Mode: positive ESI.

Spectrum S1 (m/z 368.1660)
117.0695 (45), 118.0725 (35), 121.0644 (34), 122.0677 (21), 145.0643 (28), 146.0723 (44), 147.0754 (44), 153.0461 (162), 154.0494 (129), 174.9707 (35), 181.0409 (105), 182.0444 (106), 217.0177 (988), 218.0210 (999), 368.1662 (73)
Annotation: Tentative composition C22H26NO2S+. This scan alone may not settle the call. Much of the strong signal is not assigned to this ion. tR 340 s.

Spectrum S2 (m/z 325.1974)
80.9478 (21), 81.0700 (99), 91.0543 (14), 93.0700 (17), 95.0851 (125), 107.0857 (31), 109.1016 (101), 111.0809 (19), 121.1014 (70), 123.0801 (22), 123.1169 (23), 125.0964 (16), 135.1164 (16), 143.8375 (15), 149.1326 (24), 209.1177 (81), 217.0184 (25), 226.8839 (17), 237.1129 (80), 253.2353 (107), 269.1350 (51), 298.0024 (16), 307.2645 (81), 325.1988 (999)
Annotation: Tentative composition C16H30NaO5+. Estimated probability 0.75. tR 355 s.
Peak assignments: 81.0700 = C6H9+; 91.0543 = C7H7+; 93.0700 = C7H9+; 95.0851 = C7H11+; 107.0857 = C8H11+; 109.1016 = C8H13+; 111.0809 = C7H11O+; 121.1014 = C9H13+; 123.0801 = C8H11O+; 123.1169 = C9H15+; 125.0964 = C8H13O+; 135.1164 = C10H15+ loss of C6H15NaO5; 149.1326 = C11H17+ loss of C5H13NaO5; 269.1350 = C12H22NaO5+ loss of C4H8; 325.1988 = C16H30NaO5+ (precursor)

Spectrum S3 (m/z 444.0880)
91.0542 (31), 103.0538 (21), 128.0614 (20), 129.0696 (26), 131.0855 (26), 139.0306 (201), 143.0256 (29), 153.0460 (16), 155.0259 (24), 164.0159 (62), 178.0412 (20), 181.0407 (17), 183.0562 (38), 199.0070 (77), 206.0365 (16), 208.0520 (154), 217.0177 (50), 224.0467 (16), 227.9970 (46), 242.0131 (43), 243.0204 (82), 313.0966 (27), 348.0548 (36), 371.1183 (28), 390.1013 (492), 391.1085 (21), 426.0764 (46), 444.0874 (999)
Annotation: Small ions: 131.0855 C10H11+, 129.0696 C10H9+, 91.0542 C7H7+. Formula: undetermined. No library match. tR 357 s.

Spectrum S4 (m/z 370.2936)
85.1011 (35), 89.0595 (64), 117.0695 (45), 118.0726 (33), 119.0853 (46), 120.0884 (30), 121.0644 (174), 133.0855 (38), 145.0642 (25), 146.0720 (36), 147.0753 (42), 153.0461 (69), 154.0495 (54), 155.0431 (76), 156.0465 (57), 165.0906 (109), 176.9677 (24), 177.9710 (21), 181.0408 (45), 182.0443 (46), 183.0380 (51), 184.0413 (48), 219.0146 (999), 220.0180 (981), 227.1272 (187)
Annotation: Composition C21H40NO4+; not identified further. This scan alone may not settle the call. Much of the strong signal is not assigned to this ion. tR 341 s.

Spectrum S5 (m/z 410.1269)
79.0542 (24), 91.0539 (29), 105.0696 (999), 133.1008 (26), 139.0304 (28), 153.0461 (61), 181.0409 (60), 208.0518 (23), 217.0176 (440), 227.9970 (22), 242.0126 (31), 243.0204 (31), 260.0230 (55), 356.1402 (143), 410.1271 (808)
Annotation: Likely formula C21H25Cl2NO3 ([M+H]+, ion C21H26Cl2NO3+). Estimated probability 0.87. tR 340 s.
Peak assignments: 105.0696 = C8H9+; 153.0461 = C9H10Cl+; 181.0409 = C10H10ClO+; 217.0176 = C10H11Cl2O+ loss of C11H15NO2; 260.0230 = C11H12Cl2NO2+ loss of C10H14O; 356.1402 = C21H23ClNO2+ loss of H3ClO; 410.1271 = C21H26Cl2NO3+ (precursor)

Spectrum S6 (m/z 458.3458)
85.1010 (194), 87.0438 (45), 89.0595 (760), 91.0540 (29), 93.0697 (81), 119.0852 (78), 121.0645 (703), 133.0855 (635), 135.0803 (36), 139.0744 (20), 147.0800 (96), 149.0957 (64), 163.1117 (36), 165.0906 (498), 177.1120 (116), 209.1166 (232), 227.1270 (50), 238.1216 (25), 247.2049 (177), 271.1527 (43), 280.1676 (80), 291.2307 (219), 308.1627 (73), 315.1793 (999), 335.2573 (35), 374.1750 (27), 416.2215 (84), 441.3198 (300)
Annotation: Tentatively CCCCCCCCCc1ccc(OCCOCCOCCOCCOCCO)cc1 or a related isomer (C25H44O6, [M+NH4]+). Likely class: Benzene and substituted derivatives. Estimated probability 0.51. tR 339 s.
Peak assignments: 85.1010 = C6H13+; 87.0438 = C4H7O2+; 93.0697 = C7H9+; 119.0852 = C9H11+; 121.0645 = C8H9O+; 147.0800 = C10H11O+; 149.0957 = C10H13O+; 165.0906 = C10H13O2+; 209.1166 = C12H17O3+; 227.1270 = C12H19O4+; 247.2049 = C17H27O+; 271.1527 = C14H23O5+ loss of C11H25NO; 315.1793 = C16H27O6+ loss of C9H21N; 441.3198 = C25H45O6+ loss of NH3
Possible structures for C25H44O6 [M+NH4]+ (probability): CCCCCCC(C)(C)c1ccc(OCCOCCOCCOCCOCCO)cc1, p=28%; CCCCCCCCCc1ccc(OCCOCCOCCOCCOCCO)cc1, p=14%; other, p=58%

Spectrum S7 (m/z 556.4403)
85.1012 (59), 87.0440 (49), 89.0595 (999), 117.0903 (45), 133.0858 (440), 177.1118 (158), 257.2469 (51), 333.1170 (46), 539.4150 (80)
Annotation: Tentatively Octaethylene glycol monododecyl ether, CCCCCCCCCCCCOCCOCCOCCOCCOCCOCCOCCOCCO or a related isomer (C28H58O9, [M+NH4]+). Likely class: Organooxygen compounds. Estimated probability 0.57. tR 347 s.
Peak assignments: 85.1012 = C6H13+; 87.0440 = C4H7O2+; 89.0595 = C4H9O2+; 117.0903 = C6H13O2+; 133.0858 = C6H13O3+; 177.1118 = C8H17O4+; 257.2469 = C16H33O2+; 539.4150 = C28H59O9+ loss of NH3
Possible structures for C28H58O9 [M+NH4]+ (probability): Octaethylene glycol monododecyl ether, CCCCCCCCCCCCOCCOCCOCCOCCOCCOCCOCCOCCO, p=57%; other, p=43%

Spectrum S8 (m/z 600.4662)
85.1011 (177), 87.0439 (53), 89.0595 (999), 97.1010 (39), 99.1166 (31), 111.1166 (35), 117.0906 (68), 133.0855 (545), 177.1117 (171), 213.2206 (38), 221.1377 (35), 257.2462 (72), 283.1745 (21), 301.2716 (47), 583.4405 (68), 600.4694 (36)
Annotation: Tentatively CCCCCCCCCCOCC(C)OCC(C)OCCOCCOCCOCCOCCOCCOCCO or a related isomer (C30H62O10, [M+NH4]+). Likely class: Organooxygen compounds. Estimated probability 0.50. tR 345 s.
Peak assignments: 85.1011 = C6H13+; 87.0439 = C4H7O2+; 89.0595 = C4H9O2+; 117.0906 = C6H13O2+; 133.0855 = C6H13O3+; 177.1117 = C8H17O4+; 257.2462 = C16H33O2+; 301.2716 = C18H37O3+; 583.4405 = C30H63O10+ loss of NH3; 600.4694 = C30H66NO10+ (precursor)
Possible structures for C30H62O10 [M+NH4]+ (probability): CCCCCCCCCCOCC(C)OCC(C)OCCOCCOCCOCCOCCOCCOCCO, p=50%; Polidocanol, CCCCCCCCCCCCOCCOCCOCCOCCOCCOCCOCCOCCOCCO, p=3%; other, p=47%

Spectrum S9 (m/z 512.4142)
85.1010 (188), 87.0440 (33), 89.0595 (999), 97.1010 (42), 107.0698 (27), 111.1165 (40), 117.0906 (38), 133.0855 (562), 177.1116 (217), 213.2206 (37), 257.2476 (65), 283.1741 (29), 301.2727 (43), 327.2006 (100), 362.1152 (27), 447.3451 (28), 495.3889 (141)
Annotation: [M+NH4]+ of C26H54O8; probably Dodecylheptaglycol, CCCCCCCCCCCCOCCOCCOCCOCCOCCOCCOCCO or a near isomer. Likely class: Organooxygen compounds. Estimated probability 0.70. tR 347 s.
Peak assignments: 85.1010 = C6H13+; 89.0595 = C4H9O2+; 97.1010 = C7H13+; 111.1165 = C8H15+; 133.0855 = C6H13O3+; 177.1116 = C8H17O4+; 257.2476 = C16H33O2+; 327.2006 = C14H31O8+ loss of C12H27N; 495.3889 = C26H55O8+ loss of NH3
Possible structures for C26H54O8 [M+NH4]+ (probability): Dodecylheptaglycol, CCCCCCCCCCCCOCCOCCOCCOCCOCCOCCOCCO, p=70%; other, p=30%

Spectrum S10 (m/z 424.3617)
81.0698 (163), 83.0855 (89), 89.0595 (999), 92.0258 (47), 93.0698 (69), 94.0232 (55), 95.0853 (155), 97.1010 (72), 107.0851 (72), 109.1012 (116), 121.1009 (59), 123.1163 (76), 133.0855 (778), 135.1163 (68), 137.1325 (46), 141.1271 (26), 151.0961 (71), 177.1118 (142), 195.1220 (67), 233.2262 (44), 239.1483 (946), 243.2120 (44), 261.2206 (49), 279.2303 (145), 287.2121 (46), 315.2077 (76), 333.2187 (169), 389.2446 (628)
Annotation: [M+NH4]+ of C22H46O6; probably Laureth-5, CCCCCCCCCCCCOCCOCCOCCOCCOCCO or a near isomer. Likely class: Organooxygen compounds. Estimated probability 0.79. tR 344 s.
Peak assignments: 81.0698 = C6H9+; 83.0855 = C6H11+; 93.0698 = C7H9+; 95.0853 = C7H11+; 97.1010 = C7H13+; 107.0851 = C8H11+; 109.1012 = C8H13+; 121.1009 = C9H13+; 123.1163 = C9H15+; 135.1163 = C10H15+; 137.1325 = C10H17+; 151.0961 = C6H15O4+; 195.1220 = C8H19O5+; 233.2262 = C17H29+ loss of C5H21NO6; 239.1483 = C10H23O6+ loss of C12H27N
Possible structures for C22H46O6 [M+NH4]+ (probability): Laureth-5, CCCCCCCCCCCCOCCOCCOCCOCCOCCO, p=79%; other, p=21%

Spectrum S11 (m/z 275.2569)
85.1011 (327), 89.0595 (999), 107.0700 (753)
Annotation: [M+H]+ of C16H34O3; probably 2-(2-dodecoxyethoxy)ethanol, CCCCCCCCCCCCOCCOCCO or a near isomer. Likely class: Organooxygen compounds. Estimated probability 0.76. tR 351 s.
Peak assignments: 85.1011 = C6H13+ loss of C10H22O3; 107.0700 = C4H11O3+ loss of C12H24
Possible structures for C16H34O3 [M+H]+ (probability): 2-(2-dodecoxyethoxy)ethanol, CCCCCCCCCCCCOCCOCCO, p=76%; other, p=24%

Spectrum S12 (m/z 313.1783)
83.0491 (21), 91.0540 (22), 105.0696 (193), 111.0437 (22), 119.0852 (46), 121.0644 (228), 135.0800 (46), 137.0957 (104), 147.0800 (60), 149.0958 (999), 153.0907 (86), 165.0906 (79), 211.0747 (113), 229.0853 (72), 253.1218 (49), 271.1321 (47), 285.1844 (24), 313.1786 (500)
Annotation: Tentative composition C20H25O3+. Estimated probability 0.75. tR 351 s.
Peak assignments: 105.0696 = C8H9+; 119.0852 = C9H11+ loss of C11H14O3; 121.0644 = C8H9O+ loss of C12H16O2; 135.0800 = C9H11O+ loss of C11H14O2; 137.0957 = C9H13O+ loss of C11H12O2; 147.0800 = C10H11O+ loss of C10H14O2; 149.0958 = C10H13O+ loss of C10H12O2; 153.0907 = C9H13O2+ loss of C11H12O; 165.0906 = C10H13O2+ loss of C10H12O; 211.0747 = C14H11O2+ loss of C6H14O; 229.0853 = C14H13O3+ loss of C6H12; 253.1218 = C17H17O2+ loss of C3H8O; 271.1321 = C17H19O3+ loss of C3H6; 313.1786 = C20H25O3+ (precursor)

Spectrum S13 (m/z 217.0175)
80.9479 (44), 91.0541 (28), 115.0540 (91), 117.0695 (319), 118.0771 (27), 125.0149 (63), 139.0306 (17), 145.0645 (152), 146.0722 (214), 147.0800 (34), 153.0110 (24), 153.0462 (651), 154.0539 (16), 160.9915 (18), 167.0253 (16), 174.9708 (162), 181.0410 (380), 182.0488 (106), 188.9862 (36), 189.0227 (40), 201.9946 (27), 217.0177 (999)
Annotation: Tentative composition C10H11Cl2O+. Estimated probability 0.51. tR 342 s.
Peak assignments: 91.0541 = C7H7+ loss of C3H4Cl2O; 115.0540 = C9H7+ loss of CH4Cl2O; 117.0695 = C9H9+ loss of CH2Cl2O; 125.0149 = C7H6Cl+ loss of C3H5ClO; 147.0800 = C10H11O+ loss of Cl2; 153.0462 = C9H10Cl+ loss of CHClO; 174.9708 = C7H5Cl2O+ loss of C3H6; 181.0410 = C10H10ClO+ loss of HCl; 182.0488 = C10H11ClO+•; 188.9862 = C8H7Cl2O+ loss of C2H4; 189.0227 = C9H11Cl2+ loss of CO; 217.0177 = C10H11Cl2O+ (precursor)

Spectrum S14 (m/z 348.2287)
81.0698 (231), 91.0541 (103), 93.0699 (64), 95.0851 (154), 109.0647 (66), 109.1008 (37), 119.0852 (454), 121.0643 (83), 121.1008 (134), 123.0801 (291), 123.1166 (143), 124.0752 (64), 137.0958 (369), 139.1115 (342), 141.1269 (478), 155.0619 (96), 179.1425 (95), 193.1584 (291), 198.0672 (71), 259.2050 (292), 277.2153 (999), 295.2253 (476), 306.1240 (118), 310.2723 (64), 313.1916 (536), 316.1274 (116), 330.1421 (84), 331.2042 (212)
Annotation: Mass differences fit H2O + NH3 to 313.1916. Small ions: 139.1115 C9H15O+, 137.0958 C9H13O+, 123.1166 C9H15+, 123.0801 C8H11O+, 121.1008 C9H13+, 119.0852 C9H11+, 109.0647 C7H9O+, 95.0851 C7H11+, 93.0699 C7H9+, 91.0541 C7H7+, 81.0698 C6H9+. Formula candidates: C19H30N3O3+ (score 0.35, explains 86%). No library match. tR 355 s.

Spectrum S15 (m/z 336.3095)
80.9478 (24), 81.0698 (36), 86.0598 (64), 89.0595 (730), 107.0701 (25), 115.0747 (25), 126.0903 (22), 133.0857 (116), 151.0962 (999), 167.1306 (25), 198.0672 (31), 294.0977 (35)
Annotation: [M+NH4]+ of C18H38O4; probably Triethylene Glycol Monododecyl Ether, CCCCCCCCCCCCOCCOCCOCCO or a near isomer. Likely class: Organooxygen compounds. Estimated probability 0.76. tR 345 s.
Peak assignments: 151.0962 = C6H15O4+ loss of C12H27N
Possible structures for C18H38O4 [M+NH4]+ (probability): Triethylene Glycol Monododecyl Ether, CCCCCCCCCCCCOCCOCCOCCO, p=76%; 2-[2-(2-dodecan-2-yloxyethoxy)ethoxy]ethanol, CCCCCCCCCCC(C)OCCOCCOCCO, p=5%; 2-[2-(2-dodecan-3-yloxyethoxy)ethoxy]ethanol, CCCCCCCCCC(CC)OCCOCCOCCO, p=4%; other, p=15%

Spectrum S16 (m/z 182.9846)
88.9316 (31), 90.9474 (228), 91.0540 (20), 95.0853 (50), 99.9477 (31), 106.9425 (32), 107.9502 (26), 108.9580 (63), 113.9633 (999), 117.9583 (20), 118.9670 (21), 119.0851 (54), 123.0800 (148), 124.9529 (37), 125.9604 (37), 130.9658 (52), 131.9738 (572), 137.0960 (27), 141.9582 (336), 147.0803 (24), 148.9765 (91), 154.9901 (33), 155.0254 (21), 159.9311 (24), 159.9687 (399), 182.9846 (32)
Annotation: Likely inorganic or metal-containing ion. Estimated probability 0.80. tR 343 s.

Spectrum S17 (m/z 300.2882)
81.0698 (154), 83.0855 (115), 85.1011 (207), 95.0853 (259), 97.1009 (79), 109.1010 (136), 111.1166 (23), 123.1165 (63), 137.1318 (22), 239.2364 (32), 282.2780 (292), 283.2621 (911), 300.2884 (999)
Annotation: [M+H]+ of C18H37NO2; probably Palmitoylethanolamide, CCCCCCCCCCCCCCCC(=O)NCCO or a near isomer. Likely class: Organonitrogen compounds. Estimated probability 0.76. tR 352 s.
Peak assignments: 81.0698 = C6H9+; 83.0855 = C6H11+; 85.1011 = C6H13+; 95.0853 = C7H11+; 97.1009 = C7H13+; 109.1010 = C8H13+ loss of C10H25NO2; 123.1165 = C9H15+ loss of C9H23NO2; 282.2780 = C18H36NO+ loss of H2O; 283.2621 = C18H35O2+ loss of NH3; 300.2884 = C18H38NO2+ (precursor)
Possible structures for C18H37NO2 [M+H]+ (probability): Palmitoylethanolamide, CCCCCCCCCCCCCCCC(=O)NCCO, p=76%; 2-aminoethyl hexadecanoate, CCCCCCCCCCCCCCCC(=O)OCCN, p=4%; other, p=20%

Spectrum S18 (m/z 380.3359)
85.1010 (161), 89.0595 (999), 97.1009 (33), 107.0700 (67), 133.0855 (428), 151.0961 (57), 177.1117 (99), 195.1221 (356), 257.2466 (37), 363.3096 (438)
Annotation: [M+NH4]+ of C20H42O5; probably 3,6,9,12-Tetraoxatetracosan-1-ol, CCCCCCCCCCCCOCCOCCOCCOCCO or a near isomer. Likely class: Organooxygen compounds. Estimated probability 0.83. tR 349 s.
Peak assignments: 85.1010 = C6H13+; 107.0700 = C4H11O3+; 151.0961 = C6H15O4+; 195.1221 = C8H19O5+ loss of C12H27N; 363.3096 = C20H43O5+ loss of NH3
Possible structures for C20H42O5 [M+NH4]+ (probability): 3,6,9,12-Tetraoxatetracosan-1-ol, CCCCCCCCCCCCOCCOCCOCCOCCO, p=83%; 2-[2-[2-[2-(3-methylundecoxy)ethoxy]ethoxy]ethoxy]ethanol, CCCCCCCCC(C)CCOCCOCCOCCOCCO, p=6%; other, p=11%

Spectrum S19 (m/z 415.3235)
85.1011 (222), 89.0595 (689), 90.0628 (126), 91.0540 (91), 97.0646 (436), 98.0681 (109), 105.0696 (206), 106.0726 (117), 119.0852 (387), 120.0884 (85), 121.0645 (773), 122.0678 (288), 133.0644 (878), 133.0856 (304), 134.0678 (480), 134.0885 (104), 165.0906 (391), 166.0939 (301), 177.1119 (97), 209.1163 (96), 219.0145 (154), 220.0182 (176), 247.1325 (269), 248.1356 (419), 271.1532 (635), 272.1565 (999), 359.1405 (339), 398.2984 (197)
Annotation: Tentative composition C23H44NO5+. What was isolated is the M+1 isotope of that ion. Estimated probability 0.87. tR 339 s.

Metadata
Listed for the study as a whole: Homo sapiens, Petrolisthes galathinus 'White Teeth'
Acquired on: Q Exactive
Study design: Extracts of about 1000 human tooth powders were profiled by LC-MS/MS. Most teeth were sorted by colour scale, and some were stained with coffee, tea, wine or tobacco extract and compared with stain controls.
Extract: methanol-water (1:1)
Method: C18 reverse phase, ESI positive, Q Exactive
Dataset: phase2 1000 teeth
Tags: Teeth, Stains
